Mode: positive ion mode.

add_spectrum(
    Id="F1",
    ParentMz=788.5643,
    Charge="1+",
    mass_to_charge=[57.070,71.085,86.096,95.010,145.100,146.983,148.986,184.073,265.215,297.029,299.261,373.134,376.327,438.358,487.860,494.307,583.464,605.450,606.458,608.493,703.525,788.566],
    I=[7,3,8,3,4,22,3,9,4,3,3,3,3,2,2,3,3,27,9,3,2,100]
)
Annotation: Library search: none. Formula: undetermined. By mass alone: 86.096 C5H12N+, 71.085 C5H11+, 57.070 C4H9+. Retention 612 s.

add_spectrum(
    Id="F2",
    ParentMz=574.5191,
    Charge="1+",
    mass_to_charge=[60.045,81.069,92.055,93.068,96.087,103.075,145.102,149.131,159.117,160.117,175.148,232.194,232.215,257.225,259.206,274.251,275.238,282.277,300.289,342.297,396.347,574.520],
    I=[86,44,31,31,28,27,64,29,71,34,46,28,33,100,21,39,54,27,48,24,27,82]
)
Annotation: Tentative composition C37H68NO3+. Confidence 0.63. Retention 607 s.
Peak formulas, by exact mass: 60.045 = C2H6NO+; 103.075 = C5H11O2+; 159.117 = C12H15+; 175.148 = C13H19+; 257.225 = C19H29+; 259.206 = C18H27O+; 274.251 = C19H32N+; 275.238 = C19H31O+; 300.289 = C18H38NO2+; 396.347 = C24H46NO3+; 574.520 = C37H68NO3+ (precursor)

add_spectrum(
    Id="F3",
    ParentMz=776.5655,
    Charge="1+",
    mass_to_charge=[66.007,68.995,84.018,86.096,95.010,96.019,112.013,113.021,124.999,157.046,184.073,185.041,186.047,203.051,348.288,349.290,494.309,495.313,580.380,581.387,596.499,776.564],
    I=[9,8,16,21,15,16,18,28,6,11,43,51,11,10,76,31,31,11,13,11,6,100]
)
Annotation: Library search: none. Formula: undetermined. By mass alone: 96.019 C3H2N3O+, 86.096 C5H12N+. Retention 605 s.

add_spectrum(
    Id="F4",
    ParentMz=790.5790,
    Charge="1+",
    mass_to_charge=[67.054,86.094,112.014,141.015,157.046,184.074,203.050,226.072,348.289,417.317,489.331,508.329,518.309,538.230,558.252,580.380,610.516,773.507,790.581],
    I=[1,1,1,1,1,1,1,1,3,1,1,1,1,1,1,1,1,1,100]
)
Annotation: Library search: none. Formula: undetermined. Mass differences fit C6H12O6 to 610.516. By mass alone: 67.054 C5H7+. Retention 616 s.

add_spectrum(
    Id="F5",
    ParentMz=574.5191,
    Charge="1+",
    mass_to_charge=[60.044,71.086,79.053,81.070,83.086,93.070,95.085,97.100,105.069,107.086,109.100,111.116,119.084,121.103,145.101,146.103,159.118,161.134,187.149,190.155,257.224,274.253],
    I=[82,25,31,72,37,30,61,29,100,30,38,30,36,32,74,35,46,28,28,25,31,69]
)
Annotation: Tentative composition C37H68NO3+. Confidence 0.60. Retention 604 s.
Peak formulas, by exact mass: 60.044 = C2H6NO+; 71.086 = C5H11+; 79.053 = C6H7+; 81.070 = C6H9+; 83.086 = C6H11+; 93.070 = C7H9+; 95.085 = C7H11+; 97.100 = C7H13+; 105.069 = C8H9+; 107.086 = C8H11+; 111.116 = C8H15+; 145.101 = C11H13+; 274.253 = C19H32N+

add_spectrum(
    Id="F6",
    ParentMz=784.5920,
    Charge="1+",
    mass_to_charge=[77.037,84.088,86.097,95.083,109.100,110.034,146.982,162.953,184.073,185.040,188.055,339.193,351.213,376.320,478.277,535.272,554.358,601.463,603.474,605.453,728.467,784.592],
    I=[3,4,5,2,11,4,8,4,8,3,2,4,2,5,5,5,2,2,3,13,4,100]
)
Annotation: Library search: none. Formula: undetermined. By mass alone: 86.097 C5H12N+. Retention 609 s.

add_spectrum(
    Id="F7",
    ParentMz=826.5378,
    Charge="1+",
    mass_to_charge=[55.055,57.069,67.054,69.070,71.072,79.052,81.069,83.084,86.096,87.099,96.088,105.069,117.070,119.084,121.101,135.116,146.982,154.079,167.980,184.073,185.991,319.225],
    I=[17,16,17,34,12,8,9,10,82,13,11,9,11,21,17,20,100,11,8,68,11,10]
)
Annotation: Tentative composition C48H77NO8P+. Likely class: Glycerophospholipids. Confidence 0.66. Retention 601 s.
Peak formulas, by exact mass: 55.055 = C4H7+; 57.069 = C4H9+; 67.054 = C5H7+; 69.070 = C5H9+; 81.069 = C6H9+; 86.096 = C5H12N+; 105.069 = C8H9+; 117.070 = C9H9+; 121.101 = C9H13+; 135.116 = C10H15+; 319.225 = C20H31O3+

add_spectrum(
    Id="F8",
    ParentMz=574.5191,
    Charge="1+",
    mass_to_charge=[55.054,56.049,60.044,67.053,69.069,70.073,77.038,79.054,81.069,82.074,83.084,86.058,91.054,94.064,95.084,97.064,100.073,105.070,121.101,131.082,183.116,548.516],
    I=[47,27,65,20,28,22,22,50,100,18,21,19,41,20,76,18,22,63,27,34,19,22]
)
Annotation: Tentative composition C37H68NO3+. A better scan would help confirm this. Confidence 0.82. Retention 606 s.
Peak formulas, by exact mass: 55.054 = C4H7+; 69.069 = C5H9+; 77.038 = C6H5+; 79.054 = C6H7+; 81.069 = C6H9+; 91.054 = C7H7+; 95.084 = C7H11+; 97.064 = C6H9O+; 105.070 = C8H9+; 121.101 = C9H13+; 183.116 = C14H15+

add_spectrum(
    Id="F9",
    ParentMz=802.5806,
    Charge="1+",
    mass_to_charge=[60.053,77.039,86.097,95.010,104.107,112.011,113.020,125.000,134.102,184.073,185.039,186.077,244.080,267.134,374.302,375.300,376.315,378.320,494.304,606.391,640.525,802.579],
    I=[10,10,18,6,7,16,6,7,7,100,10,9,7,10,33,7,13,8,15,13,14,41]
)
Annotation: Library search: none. Formula: undetermined. Mass differences fit C6H10O5 to 640.525. By mass alone: 104.107 C5H14NO+, 86.097 C5H12N+, 77.039 C6H5+. Retention 615 s.

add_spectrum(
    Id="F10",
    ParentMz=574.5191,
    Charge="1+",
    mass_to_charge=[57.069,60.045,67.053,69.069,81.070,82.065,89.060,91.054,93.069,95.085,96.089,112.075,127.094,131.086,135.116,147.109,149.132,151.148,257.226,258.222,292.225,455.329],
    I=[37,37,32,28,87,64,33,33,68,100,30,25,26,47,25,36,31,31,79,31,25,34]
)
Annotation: Tentative composition C37H68NO3+. A better scan would help confirm this. Confidence 0.82. Retention 607 s.
Peak formulas, by exact mass: 57.069 = C4H9+; 69.069 = C5H9+; 81.070 = C6H9+; 91.054 = C7H7+; 93.069 = C7H9+; 95.085 = C7H11+; 131.086 = C10H11+; 149.132 = C11H17+; 151.148 = C11H19+; 257.226 = C19H29+; 258.222 = C18H28N+; 292.225 = C18H30NO2+

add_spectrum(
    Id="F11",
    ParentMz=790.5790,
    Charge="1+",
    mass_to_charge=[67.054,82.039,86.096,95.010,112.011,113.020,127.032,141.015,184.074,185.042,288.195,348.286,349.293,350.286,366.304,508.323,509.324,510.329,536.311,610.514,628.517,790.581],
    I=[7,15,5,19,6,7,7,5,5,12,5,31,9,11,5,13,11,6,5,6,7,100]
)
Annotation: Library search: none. Formula: undetermined. Mass differences fit C6H12O6 to 610.514. By mass alone: 86.096 C5H12N+, 67.054 C5H7+. Retention 615 s.

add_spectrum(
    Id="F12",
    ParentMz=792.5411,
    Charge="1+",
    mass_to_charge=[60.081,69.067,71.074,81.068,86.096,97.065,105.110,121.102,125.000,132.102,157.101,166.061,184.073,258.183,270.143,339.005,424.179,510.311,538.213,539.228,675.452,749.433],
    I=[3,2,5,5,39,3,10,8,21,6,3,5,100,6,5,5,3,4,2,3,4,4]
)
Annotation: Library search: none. Formula: undetermined. By mass alone: 132.102 C6H14NO2+, 121.102 C9H13+, 86.096 C5H12N+. Retention 607 s.

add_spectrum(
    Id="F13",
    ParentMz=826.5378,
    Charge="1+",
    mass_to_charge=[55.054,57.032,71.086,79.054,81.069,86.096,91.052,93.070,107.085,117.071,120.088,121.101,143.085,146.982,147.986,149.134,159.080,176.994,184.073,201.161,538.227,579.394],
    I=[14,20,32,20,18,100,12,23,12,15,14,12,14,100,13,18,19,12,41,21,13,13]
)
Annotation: Likely the lipid PC 40:9;O (C48H78NO9P, [M+H-H2O]+). Confidence 0.75. Retention 603 s.
Peak formulas, by exact mass: 55.054 = C4H7+; 71.086 = C5H11+; 79.054 = C6H7+; 81.069 = C6H9+; 86.096 = C5H12N+; 93.070 = C7H9+; 107.085 = C8H11+; 121.101 = C9H13+; 143.085 = C11H11+; 159.080 = C11H11O+; 176.994 = C5H6O5P+; 579.394 = C37H56O3P+

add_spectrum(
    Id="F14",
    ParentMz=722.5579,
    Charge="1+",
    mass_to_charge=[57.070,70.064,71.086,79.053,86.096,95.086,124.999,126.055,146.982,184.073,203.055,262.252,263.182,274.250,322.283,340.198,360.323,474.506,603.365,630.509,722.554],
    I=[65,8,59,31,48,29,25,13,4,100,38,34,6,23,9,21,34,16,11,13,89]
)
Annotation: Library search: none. Formula: undetermined. By mass alone: 86.096 C5H12N+, 79.053 C6H7+, 71.086 C5H11+, 70.064 C4H8N+, 57.070 C4H9+. Retention 610 s.

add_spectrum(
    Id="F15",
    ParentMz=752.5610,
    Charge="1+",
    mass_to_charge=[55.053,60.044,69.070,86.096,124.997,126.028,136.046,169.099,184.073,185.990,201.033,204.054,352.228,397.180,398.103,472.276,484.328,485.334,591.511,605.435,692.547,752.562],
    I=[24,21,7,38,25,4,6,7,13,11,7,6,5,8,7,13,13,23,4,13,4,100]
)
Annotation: Tentative composition C43H79NO7P+. Retention 611 s.

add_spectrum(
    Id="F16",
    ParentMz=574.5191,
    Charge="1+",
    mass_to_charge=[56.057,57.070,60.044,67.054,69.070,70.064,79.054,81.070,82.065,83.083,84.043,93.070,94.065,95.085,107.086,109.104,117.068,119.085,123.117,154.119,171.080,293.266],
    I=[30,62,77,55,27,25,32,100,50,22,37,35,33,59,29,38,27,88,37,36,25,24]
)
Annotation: Composition C37H68NO3+; not identified further. A better scan would help confirm this. Confidence 0.92. Retention 607 s.
Peak formulas, by exact mass: 57.070 = C4H9+; 67.054 = C5H7+; 69.070 = C5H9+; 79.054 = C6H7+; 81.070 = C6H9+; 93.070 = C7H9+; 95.085 = C7H11+; 107.086 = C8H11+; 119.085 = C9H11+; 123.117 = C9H15+; 171.080 = C12H11O+

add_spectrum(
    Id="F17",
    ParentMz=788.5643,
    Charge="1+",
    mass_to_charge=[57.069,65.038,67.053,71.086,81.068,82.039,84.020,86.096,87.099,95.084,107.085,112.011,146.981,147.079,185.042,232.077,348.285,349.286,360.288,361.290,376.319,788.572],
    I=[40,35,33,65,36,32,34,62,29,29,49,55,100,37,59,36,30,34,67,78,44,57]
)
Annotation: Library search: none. Formula: undetermined. By mass alone: 107.085 C8H11+, 86.096 C5H12N+, 82.039 C3H4N3+, 71.086 C5H11+, 65.038 C5H5+. Retention 612 s.

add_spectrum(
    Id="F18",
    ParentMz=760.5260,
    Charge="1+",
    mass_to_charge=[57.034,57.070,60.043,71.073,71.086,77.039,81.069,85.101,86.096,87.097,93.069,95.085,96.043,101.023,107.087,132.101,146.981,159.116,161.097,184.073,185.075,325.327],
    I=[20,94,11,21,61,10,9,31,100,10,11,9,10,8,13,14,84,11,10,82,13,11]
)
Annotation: Likely formula C42H76NO7P ([M+Na]+, ion C42H76NNaO7P+). A better scan would help confirm this. Confidence 0.76. Retention 609 s.
Peak formulas, by exact mass: 57.034 = C3H5O+; 57.070 = C4H9+; 60.043 = C2H6NO+; 71.086 = C5H11+; 77.039 = C6H5+; 81.069 = C6H9+; 85.101 = C6H13+; 86.096 = C5H12N+; 93.069 = C7H9+; 95.085 = C7H11+; 96.043 = C3H7NNaO+; 101.023 = C4H5O3+; 132.101 = C6H14NO2+; 146.981 = C2H5NaO4P+; 159.116 = C12H15+

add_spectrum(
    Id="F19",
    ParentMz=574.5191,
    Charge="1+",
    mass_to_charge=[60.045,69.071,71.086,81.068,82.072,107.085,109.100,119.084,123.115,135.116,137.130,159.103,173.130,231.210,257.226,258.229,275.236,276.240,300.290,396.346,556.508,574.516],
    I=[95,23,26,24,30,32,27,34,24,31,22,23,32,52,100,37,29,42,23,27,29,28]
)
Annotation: Tentative composition C37H68NO3+. Confidence 0.84. Retention 606 s.
Peak formulas, by exact mass: 69.071 = C5H9+; 71.086 = C5H11+; 107.085 = C8H11+; 231.210 = C17H27+; 257.226 = C19H29+; 275.236 = C19H31O+; 300.290 = C18H38NO2+; 396.346 = C24H46NO3+; 556.508 = C37H66NO2+; 574.516 = C37H68NO3+ (precursor)

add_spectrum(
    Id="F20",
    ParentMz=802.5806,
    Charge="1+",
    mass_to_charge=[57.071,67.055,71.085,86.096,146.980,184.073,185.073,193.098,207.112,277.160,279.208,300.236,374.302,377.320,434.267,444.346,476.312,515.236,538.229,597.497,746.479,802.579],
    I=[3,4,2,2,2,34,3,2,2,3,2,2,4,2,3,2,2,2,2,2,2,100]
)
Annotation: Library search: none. Formula: undetermined. By mass alone: 86.096 C5H12N+, 71.085 C5H11+, 67.055 C5H7+, 57.071 C4H9+. Retention 615 s.

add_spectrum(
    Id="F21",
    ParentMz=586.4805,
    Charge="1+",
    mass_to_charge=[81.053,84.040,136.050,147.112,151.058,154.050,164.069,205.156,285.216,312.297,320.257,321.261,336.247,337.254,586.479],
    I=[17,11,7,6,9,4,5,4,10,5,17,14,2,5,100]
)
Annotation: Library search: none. Formula: undetermined. By mass alone: 154.050 C7H8NO3+, 147.112 C6H15N2O2+. Retention 613 s.

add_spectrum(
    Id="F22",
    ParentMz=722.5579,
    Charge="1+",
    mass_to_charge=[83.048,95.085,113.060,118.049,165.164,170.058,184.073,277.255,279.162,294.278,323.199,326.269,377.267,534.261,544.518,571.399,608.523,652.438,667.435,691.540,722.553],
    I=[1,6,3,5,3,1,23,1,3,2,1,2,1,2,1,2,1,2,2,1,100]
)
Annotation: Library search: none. Formula: undetermined. By mass alone: 165.164 C12H21+, 118.049 C4H8NO3+, 113.060 C6H9O2+, 95.085 C7H11+. Retention 609 s.

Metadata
Species: Tunicata
MS platform: 6545 Q-TOF LC/MS
Preparation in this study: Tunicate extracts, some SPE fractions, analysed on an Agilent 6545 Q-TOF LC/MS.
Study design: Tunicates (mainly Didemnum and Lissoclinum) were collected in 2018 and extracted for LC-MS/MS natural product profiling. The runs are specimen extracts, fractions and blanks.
Material: tunicate
Method: Agilent 6545 Q-TOF LC/MS
Project: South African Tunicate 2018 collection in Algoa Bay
